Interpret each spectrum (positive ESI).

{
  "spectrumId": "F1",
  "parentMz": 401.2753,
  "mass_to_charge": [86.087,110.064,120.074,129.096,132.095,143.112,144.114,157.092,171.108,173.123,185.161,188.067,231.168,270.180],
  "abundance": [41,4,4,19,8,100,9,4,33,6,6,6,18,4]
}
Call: Ion formula C19H37N4O5+; adduct and structure open. A better scan would help confirm this. Some main peaks are unassigned, so the spectrum may be mixed. It comes off at 4.1 min.

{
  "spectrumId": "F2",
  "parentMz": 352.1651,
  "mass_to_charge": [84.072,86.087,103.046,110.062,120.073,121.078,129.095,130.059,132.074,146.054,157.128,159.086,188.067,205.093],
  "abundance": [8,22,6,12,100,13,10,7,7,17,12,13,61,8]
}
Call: Best ion formula, uncertain: C20H22N3O3+. A better scan would help confirm this. Some main peaks are unassigned, so the spectrum may be mixed. It comes off at 4.1 min.

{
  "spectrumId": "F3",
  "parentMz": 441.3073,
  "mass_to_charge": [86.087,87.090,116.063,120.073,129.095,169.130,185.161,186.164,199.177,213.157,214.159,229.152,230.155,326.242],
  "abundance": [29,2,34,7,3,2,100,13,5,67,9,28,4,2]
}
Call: Ion formula C22H41N4O5+; adduct and structure open. A better scan would help confirm this. Some main peaks are unassigned, so the spectrum may be mixed. It comes off at 4.1 min.

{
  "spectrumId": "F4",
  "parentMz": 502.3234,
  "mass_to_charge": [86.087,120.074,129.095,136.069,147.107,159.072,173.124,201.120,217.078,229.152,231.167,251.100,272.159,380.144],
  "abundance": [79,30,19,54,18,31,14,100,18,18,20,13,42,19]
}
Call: Ion formula C23H44N5O7+; adduct and structure open. A better scan would help confirm this. It comes off at 4.1 min.

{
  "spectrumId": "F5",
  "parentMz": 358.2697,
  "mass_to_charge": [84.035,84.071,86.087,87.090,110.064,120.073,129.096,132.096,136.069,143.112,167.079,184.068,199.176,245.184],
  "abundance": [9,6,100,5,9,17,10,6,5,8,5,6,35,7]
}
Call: Ion formula C18H36N3O4+; adduct and structure open. A better scan would help confirm this. Some main peaks are unassigned, so the spectrum may be mixed. It comes off at 4.2 min.

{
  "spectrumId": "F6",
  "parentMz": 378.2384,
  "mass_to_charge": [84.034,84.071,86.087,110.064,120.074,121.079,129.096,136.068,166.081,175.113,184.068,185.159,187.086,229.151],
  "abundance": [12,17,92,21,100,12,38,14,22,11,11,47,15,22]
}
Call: Ion formula C20H32N3O4+; adduct and structure open. A better scan would help confirm this. Some main peaks are unassigned, so the spectrum may be mixed. It comes off at 4.2 min.

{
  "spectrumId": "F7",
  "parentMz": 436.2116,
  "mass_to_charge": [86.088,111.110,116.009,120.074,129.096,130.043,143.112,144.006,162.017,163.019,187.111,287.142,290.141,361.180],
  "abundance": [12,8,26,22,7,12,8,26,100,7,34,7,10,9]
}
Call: Likely formula C18H33N3O7S ([M+H]+, ion C18H34N3O7S+). Class: Carboxylic acids and derivatives. A better scan would help confirm this. It comes off at 4.2 min.
Assigned peaks: 130.043 = C4H8N3S+; 187.111 = C13H15O+; 290.141 = C13H24NO4S+
Chance of each structure for C18H33N3O7S [M+H]+: NC(CCC(=O)NC(CSCCCCCCCCO)C(=O)NCC(=O)O)C(=O)O (in silico) (13%); CCCCCC(CCO)SCC(NC(=O)CCC(N)C(=O)O)C(=O)NCC(=O)O (in silico) (3%); none of these (84%)

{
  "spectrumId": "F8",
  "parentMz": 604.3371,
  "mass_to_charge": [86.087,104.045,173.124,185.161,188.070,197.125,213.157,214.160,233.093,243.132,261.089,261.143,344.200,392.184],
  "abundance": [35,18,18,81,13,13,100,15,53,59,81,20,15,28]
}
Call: Likely formula C27H49N5O8S ([M+H]+, ion C27H50N5O8S+). It comes off at 4.2 min.
Assigned peaks: 188.070 = C11H10NO2+; 197.125 = C8H15N5O+•; 243.132 = C11H19N2O4+; 261.143 = C11H21N2O5+

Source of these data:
Sample origin: Kyphosus vaigiensis
Acquired on: maXis
Preparation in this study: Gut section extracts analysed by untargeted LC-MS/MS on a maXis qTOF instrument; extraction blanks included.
Setting: farmed
Treatment: Gracilaria diet
Material: stomach
Study: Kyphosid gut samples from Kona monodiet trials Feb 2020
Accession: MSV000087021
